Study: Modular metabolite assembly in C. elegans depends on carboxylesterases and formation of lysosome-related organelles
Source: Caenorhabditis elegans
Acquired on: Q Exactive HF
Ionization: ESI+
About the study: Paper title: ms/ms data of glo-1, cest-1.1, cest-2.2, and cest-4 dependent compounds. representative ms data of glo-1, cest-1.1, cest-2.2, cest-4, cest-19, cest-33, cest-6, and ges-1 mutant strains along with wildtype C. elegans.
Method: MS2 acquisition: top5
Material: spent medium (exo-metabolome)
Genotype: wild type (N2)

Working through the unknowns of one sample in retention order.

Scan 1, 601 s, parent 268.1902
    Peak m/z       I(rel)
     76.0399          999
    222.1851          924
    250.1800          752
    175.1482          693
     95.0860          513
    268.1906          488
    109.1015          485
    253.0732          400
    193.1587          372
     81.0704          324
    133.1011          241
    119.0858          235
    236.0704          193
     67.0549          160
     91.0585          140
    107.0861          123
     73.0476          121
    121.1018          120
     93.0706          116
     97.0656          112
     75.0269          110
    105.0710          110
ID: A weak lead: FA 13:1;O amide of glycine, C15H27NO4, [M+H-H2O]+.
Peak formulas, by exact mass: 67.0549 C5H7+ | 76.0399 C2H6NO2+ | 81.0704 C6H9+ | 93.0706 C7H9+ | 95.0860 C7H11+ | 97.0656 C6H9O+ | 105.0710 C8H9+ | 107.0861 C8H11+ | 109.1015 C8H13+ | 119.0858 C9H11+ | 121.1018 C9H13+ | 133.1011 C10H13+ | 175.1482 C13H19+ (loss of C2H7NO3) | 193.1587 C13H21O+ (loss of C2H5NO2) | 222.1851 C14H24NO+ (loss of CH2O2) | 250.1800 C15H24NO2+ (loss of H2O) | 268.1906 C15H26NO3+ precursor

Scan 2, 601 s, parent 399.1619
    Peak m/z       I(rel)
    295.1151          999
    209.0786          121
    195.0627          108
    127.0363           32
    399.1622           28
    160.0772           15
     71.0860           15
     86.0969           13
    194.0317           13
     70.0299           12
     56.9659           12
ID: Ion C17H28NaO9+, likely [M+Na]+ of C17H28O9; structure open.

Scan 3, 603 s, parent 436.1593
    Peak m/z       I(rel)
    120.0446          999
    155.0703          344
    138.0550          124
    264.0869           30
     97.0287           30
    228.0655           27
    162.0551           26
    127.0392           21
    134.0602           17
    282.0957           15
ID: Small ions: 155.0703 C8H11O3+, 138.0550 C7H8NO2+. Candidate ion formulas, none certain: C21H26NO9+, score 0.88. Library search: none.

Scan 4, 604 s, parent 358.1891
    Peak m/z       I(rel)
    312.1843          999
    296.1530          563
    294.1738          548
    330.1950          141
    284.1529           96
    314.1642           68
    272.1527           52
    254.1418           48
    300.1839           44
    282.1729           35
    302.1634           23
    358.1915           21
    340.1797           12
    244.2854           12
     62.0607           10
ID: Mass differences fit CO to 330.1950, CH2O2 to 312.1843, CH2O2 + H2O to 294.1738. Candidate ion formulas, none certain: C17H29ClN3O3+, score 0.24. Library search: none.

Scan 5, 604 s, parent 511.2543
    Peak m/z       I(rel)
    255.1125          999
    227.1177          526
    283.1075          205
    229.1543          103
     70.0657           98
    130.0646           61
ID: Ion C27H35N4O6+, likely [M+H]+ of C27H34N4O6; structure open.

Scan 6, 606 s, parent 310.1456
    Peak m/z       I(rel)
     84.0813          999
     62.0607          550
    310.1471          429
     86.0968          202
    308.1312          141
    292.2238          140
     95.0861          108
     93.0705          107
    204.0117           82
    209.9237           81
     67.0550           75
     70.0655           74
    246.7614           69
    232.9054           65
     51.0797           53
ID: Small ions: 95.0861 C7H11+, 93.0705 C7H9+, 86.0968 C5H12N+, 84.0813 C5H10N+, 70.0655 C4H8N+, 62.0607 C2H8NO+. Formula: undetermined. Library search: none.

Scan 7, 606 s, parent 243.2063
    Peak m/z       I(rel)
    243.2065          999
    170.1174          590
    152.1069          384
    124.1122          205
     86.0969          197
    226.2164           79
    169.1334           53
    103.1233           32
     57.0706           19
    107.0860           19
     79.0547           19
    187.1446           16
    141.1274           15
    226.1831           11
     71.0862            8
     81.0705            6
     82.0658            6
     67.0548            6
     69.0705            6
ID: Small ions: 124.1122 C8H14N+, 103.1233 C5H15N2+, 86.0969 C5H12N+. Formula: undetermined. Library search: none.

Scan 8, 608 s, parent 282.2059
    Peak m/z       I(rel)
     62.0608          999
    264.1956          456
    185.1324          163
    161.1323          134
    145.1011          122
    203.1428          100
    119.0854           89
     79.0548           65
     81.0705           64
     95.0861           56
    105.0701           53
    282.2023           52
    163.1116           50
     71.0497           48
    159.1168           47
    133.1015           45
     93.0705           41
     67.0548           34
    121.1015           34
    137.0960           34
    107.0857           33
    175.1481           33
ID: A weak lead: NAE 14:3;O, C16H27NO3, [M+H]+.
Peak formulas, by exact mass: 62.0608 C2H8NO+ | 71.0497 C4H7O+ | 79.0548 C6H7+ | 81.0705 C6H9+ | 93.0705 C7H9+ | 95.0861 C7H11+ | 105.0701 C8H9+ | 119.0854 C9H11+ | 133.1015 C10H13+ | 145.1011 C11H13+ | 161.1323 C12H17+ | 163.1116 C11H15O+ | 185.1324 C14H17+ (loss of C2H11NO3) | 203.1428 C14H19O+ (loss of C2H9NO2)

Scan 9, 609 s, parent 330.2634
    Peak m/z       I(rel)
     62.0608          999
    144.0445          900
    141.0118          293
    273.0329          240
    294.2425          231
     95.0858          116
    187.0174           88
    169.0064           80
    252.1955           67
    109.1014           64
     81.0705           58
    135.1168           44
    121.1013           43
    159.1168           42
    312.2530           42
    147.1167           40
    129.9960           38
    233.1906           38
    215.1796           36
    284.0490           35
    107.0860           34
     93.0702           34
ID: Ion C18H36NO4+, likely [M+H]+ of C18H35NO4; structure open.

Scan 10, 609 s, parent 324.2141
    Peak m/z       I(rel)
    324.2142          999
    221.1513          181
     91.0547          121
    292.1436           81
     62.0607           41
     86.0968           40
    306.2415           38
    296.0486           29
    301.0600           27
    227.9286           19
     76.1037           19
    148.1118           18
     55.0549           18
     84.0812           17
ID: Ion C16H31NNaO4+, likely [M+Na]+ of C16H31NO4; structure open. This ion alone may not settle the call.
Peak formulas, by exact mass: 55.0549 C4H7+ | 62.0607 C2H8NO+ | 84.0812 C5H10N+ | 86.0968 C5H12N+ | 91.0547 C7H7+ | 148.1118 C10H14N+ | 221.1513 C12H22NaO2+ | 324.2142 C16H31NNaO4+ precursor

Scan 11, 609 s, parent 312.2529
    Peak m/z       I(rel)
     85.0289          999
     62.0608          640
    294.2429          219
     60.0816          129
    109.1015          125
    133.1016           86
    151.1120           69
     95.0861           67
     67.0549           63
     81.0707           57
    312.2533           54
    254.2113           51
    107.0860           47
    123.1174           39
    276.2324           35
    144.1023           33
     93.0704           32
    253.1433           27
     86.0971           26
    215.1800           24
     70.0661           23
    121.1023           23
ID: Tentative composition C18H34NO3+.
Peak formulas, by exact mass: 60.0816 C3H10N+ | 62.0608 C2H8NO+ | 67.0549 C5H7+ | 81.0707 C6H9+ | 85.0289 C4H5O2+ | 95.0861 C7H11+ | 107.0860 C8H11+ | 109.1015 C8H13+ | 133.1016 C10H13+ | 151.1120 C10H15O+ | 254.2113 C15H28NO2+ (loss of C3H6O) | 294.2429 C18H32NO2+ (loss of H2O) | 312.2533 C18H34NO3+ precursor

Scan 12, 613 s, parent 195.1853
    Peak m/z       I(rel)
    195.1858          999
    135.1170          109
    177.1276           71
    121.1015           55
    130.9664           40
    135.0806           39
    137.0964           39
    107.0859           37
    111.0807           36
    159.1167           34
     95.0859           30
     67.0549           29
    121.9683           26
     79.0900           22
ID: The ion is C12H23N2+.

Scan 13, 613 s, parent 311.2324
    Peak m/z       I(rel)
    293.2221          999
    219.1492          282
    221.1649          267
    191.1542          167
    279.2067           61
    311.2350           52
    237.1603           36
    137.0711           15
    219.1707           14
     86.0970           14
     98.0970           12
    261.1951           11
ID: Tentative composition C17H31N2O3+.

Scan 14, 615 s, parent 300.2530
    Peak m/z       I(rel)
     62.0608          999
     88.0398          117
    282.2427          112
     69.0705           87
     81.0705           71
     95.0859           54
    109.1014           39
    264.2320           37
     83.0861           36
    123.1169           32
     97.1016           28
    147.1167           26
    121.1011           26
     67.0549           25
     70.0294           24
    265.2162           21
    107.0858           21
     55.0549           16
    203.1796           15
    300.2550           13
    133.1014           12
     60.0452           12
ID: A weak lead: NAE 15:1;O, C17H33NO3, [M+H]+.
Peak formulas, by exact mass: 62.0608 C2H8NO+ | 69.0705 C5H9+ | 81.0705 C6H9+ | 88.0398 C3H6NO2+ | 95.0859 C7H11+ | 282.2427 C17H32NO2+ (loss of H2O) | 300.2550 C17H34NO3+ precursor

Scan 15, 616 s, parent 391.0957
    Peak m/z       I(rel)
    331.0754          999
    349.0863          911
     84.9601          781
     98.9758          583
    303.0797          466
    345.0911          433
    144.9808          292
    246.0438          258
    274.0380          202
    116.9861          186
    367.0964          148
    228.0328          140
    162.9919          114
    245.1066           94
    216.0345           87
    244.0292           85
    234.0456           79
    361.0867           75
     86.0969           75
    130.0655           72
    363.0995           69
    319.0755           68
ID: Mass differences fit C2H2O to 349.0863, CH2O2 to 345.0911, C2H4O2 to 331.0754. Small ions: 130.0655 C9H8N+, 86.0969 C5H12N+. Formula: undetermined. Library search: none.

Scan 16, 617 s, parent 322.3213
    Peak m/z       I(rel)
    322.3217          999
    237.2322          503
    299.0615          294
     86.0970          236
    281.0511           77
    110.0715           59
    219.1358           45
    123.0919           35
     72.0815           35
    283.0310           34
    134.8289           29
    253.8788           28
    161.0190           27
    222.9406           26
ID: Small ions: 123.0919 C7H11N2+, 110.0715 C5H8N3+, 86.0970 C5H12N+. Formula: undetermined. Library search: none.

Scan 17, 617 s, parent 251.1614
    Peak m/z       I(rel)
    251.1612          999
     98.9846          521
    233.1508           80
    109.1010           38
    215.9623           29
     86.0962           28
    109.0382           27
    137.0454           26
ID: Mass differences fit H2O to 233.1508. Small ions: 109.1010 C8H13+, 86.0962 C5H12N+. Formula: undetermined. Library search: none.

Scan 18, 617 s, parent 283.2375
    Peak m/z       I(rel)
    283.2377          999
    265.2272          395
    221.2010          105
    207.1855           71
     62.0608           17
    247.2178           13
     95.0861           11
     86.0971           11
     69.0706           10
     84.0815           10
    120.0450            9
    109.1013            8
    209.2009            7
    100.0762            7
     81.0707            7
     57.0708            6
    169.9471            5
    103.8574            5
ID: Tentative composition C16H31N2O2+.

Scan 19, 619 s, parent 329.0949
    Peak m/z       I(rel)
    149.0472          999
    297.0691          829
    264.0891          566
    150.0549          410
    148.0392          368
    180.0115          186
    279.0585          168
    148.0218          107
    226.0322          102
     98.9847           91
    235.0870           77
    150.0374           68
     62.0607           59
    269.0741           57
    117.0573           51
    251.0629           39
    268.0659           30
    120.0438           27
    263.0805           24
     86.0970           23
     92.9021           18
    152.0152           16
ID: Mass differences fit CH4O to 297.0691. Small ions: 150.0549 C8H8NO2+, 148.0392 C8H6NO2+, 62.0607 C2H8NO+. Formula: undetermined. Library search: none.

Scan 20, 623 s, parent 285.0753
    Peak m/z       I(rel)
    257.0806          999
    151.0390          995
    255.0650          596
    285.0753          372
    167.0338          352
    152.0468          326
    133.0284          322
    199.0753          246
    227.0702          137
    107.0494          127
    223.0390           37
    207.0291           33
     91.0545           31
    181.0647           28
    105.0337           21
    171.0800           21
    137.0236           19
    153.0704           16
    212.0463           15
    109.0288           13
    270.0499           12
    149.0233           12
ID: Ion C16H13O5+, likely [M+H]+ of C16H12O5; structure open.
Peak formulas, by exact mass: 107.0494 C7H7O+ | 133.0284 C8H5O2+ | 151.0390 C8H7O3+ | 152.0468 C8H8O3+• | 167.0338 C8H7O4+ | 199.0753 C13H11O2+ (loss of C3H2O3) | 227.0702 C14H11O3+ (loss of C2H2O2) | 255.0650 C15H11O4+ (loss of CH2O) | 285.0753 C16H13O5+ precursor

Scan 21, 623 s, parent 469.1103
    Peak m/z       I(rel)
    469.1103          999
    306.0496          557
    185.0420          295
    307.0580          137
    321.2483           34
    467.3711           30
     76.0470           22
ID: Tentative composition C22H22NaO10+.

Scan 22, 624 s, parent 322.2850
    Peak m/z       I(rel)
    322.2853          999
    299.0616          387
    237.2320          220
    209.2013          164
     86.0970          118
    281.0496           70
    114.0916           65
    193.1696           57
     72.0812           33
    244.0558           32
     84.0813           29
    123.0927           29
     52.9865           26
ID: Small ions: 114.0916 C6H12NO+, 86.0970 C5H12N+, 84.0813 C5H10N+, 72.0812 C4H10N+. Formula: undetermined. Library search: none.
